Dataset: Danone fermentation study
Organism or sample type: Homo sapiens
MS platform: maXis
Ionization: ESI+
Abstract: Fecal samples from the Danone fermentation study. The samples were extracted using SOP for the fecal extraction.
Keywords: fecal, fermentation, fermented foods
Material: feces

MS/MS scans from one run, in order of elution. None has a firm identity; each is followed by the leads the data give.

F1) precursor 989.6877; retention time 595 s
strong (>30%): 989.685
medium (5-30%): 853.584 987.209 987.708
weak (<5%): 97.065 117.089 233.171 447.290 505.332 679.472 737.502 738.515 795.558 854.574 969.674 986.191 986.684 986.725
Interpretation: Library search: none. No formula scored well. Small ions: 97.065 C6H9O+.

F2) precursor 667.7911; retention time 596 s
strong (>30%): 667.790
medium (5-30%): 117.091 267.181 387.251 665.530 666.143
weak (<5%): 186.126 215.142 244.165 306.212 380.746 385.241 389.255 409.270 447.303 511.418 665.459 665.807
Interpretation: Likely inorganic or metal-containing ion. A better scan would help confirm this.

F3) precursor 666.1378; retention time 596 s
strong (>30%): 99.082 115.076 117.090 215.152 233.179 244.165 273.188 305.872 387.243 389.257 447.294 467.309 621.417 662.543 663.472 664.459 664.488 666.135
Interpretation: Likely inorganic or metal-containing ion. A better scan would help confirm this.

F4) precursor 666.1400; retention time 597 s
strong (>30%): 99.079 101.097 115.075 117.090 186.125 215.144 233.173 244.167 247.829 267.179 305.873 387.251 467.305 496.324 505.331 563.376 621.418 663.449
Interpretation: Likely inorganic or metal-containing ion. A better scan would help confirm this.

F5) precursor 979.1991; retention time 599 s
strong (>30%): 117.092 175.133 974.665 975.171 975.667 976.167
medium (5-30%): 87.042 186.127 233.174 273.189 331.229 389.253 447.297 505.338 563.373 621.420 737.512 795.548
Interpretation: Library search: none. No formula scored well. Small ions: 117.092 C6H13O2+.

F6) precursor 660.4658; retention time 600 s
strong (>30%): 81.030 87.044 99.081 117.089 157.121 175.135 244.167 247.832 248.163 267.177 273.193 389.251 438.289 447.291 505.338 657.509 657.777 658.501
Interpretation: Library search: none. No formula scored well. Small ions: 99.081 C6H11O+, 87.044 C4H7O2+.

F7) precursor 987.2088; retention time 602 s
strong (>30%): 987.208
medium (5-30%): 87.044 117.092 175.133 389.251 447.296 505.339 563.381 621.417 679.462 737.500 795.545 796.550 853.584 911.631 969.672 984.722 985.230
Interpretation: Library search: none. No formula scored well. Small ions: 117.092 C6H13O2+, 87.044 C4H7O2+.

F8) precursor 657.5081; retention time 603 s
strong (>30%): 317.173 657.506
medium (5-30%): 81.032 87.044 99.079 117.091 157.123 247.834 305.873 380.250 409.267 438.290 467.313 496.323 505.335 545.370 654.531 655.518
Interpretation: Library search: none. No formula scored well. Small ions: 117.091 C6H13O2+, 87.044 C4H7O2+.

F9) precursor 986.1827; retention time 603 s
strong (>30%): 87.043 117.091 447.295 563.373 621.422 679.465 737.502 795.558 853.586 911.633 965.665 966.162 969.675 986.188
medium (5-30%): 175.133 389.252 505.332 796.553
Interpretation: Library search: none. No formula scored well. Small ions: 117.091 C6H13O2+.

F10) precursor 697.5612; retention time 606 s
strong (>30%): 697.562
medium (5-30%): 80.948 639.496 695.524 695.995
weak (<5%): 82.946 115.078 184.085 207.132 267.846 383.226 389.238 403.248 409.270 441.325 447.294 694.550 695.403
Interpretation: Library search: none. No formula scored well.

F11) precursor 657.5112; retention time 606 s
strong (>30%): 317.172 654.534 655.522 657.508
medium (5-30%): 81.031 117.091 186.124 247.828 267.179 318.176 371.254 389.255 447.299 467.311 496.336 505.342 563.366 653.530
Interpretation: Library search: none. No formula scored well. Small ions: 117.091 C6H13O2+.

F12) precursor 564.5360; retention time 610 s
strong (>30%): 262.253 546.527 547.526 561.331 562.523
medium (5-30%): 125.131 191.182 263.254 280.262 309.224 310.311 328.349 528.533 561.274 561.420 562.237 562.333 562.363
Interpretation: Likely formula C36H69NO3 ([M+H]+, ion C36H70NO3+).

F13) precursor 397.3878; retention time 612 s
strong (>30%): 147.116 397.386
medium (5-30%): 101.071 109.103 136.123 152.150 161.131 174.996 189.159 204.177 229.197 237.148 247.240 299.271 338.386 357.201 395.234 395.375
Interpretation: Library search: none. No formula scored well. Small ions: 101.071 C4H9N2O+.

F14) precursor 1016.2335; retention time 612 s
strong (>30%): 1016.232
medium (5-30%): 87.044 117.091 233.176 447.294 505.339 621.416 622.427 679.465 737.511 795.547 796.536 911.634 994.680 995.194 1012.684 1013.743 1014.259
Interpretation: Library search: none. No formula scored well. Small ions: 117.091 C6H13O2+, 87.044 C4H7O2+.

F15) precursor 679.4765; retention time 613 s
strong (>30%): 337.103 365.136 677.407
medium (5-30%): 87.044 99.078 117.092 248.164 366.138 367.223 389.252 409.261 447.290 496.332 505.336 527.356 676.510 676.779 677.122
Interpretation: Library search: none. No formula scored well. Small ions: 87.044 C4H7O2+.

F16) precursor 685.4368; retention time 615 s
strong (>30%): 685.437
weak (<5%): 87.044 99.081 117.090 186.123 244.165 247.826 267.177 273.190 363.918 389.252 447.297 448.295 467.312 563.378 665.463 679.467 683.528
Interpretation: Best ion formula, uncertain: C42H63NaO4P+. Another ion of the same compound would help confirm this.

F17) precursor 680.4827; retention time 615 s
strong (>30%): 439.203 [C26H32O4P+] 495.267 [C30H40O4P+] 551.327 [C34H48O4P+] 607.393 [C38H56O4P+ (C4H11N lost)] 663.456 [C42H64O4P+ (NH3 lost)] 664.460
medium (5-30%): 87.045 117.091 233.176 327.079 [C18H16O4P+] 365.136 383.141 [C22H24O4P+] 496.273 505.335 552.323 [C33H47NO4P+] 608.403 621.416 677.408
Interpretation: Best ion formula, uncertain: C42H67NO4P+. A better scan would help confirm this.
Candidates for C42H63O4P [M+NH4]+, with the chance of each: Tris(2,4-di-tert-butylphenyl)phosphate, CC(C)(C)c1ccc(OP(=O)(Oc2ccc(C(C)(C)C)cc2C(C)(C)C)Oc2ccc(C(C)(C)C)cc2C(C)(C)C)c(C(C)(C)C)c1 (0.36) | none of these (0.64)

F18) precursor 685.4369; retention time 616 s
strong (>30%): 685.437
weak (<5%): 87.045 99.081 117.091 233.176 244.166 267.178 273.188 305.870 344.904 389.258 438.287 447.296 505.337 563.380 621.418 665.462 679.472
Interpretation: Best ion formula, uncertain: C42H63NaO4P+. Another ion of the same compound would help confirm this.

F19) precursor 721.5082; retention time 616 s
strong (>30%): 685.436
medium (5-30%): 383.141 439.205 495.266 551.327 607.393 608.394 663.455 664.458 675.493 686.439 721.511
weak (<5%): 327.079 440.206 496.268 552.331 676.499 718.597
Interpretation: Best ion formula, uncertain: C44H70N2O4P+. Another ion of the same compound would help confirm this. Much of the strong signal is not assigned to this ion.

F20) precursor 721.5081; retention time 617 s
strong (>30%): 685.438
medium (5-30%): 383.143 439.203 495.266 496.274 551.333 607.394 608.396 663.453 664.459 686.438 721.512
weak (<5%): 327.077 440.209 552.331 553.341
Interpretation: Best ion formula, uncertain: C44H70N2O4P+. Another ion of the same compound would help confirm this. Much of the strong signal is not assigned to this ion.

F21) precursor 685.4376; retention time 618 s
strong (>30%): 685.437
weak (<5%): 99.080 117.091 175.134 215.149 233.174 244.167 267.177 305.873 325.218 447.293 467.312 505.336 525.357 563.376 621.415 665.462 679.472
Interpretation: Best ion formula, uncertain: C42H63NaO4P+. Another ion of the same compound would help confirm this.

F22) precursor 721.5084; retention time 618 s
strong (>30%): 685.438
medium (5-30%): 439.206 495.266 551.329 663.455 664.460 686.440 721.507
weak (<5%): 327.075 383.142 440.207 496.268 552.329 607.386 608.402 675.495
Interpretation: Best ion formula, uncertain: C44H70N2O4P+. Another ion of the same compound would help confirm this. Much of the strong signal is not assigned to this ion.

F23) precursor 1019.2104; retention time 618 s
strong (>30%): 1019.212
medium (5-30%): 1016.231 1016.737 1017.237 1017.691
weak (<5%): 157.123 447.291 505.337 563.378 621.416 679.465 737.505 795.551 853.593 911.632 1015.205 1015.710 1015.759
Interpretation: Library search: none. No formula scored well. Small ions: 157.123 C9H17O2+.

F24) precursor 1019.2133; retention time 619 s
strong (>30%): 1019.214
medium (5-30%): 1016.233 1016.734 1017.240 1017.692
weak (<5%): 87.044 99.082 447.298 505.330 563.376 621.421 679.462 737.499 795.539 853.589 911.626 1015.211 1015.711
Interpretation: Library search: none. No formula scored well. Small ions: 87.044 C4H7O2+.

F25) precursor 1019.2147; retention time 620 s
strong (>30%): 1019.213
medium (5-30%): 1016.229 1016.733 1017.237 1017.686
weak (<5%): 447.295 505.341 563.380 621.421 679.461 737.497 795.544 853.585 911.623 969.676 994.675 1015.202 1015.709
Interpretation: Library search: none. No formula scored well.
